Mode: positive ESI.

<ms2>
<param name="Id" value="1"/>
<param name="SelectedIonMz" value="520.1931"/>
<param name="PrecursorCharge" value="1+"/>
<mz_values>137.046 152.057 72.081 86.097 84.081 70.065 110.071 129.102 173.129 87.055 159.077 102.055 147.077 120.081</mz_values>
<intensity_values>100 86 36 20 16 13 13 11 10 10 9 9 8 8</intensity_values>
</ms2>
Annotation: By mass alone: 173.129 C8H17N2O2+, 159.077 C6H11N2O3+, 147.077 C5H11N2O3+, 137.046 C5H5N4O+, 110.071 C5H8N3+, 102.055 C4H8NO2+, 87.055 C3H7N2O+, 86.097 C5H12N+, 84.081 C5H10N+, 72.081 C4H10N+, 70.065 C4H8N+. Commonly read as 86.097 (leucine or isoleucine immonium), 84.081 (lysine or pipecolate immonium), though other structures fit. tR 29 s.

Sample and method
Sample origin: Mus musculus
Mass spectrometer: QExactive
Preparation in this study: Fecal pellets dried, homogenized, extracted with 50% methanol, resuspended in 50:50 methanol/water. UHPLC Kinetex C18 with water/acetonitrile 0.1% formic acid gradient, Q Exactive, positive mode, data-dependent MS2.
Strain: DBA/2J
Material: feces
Time: 1 week
Data set: Mouse Paroxetine administration
Repository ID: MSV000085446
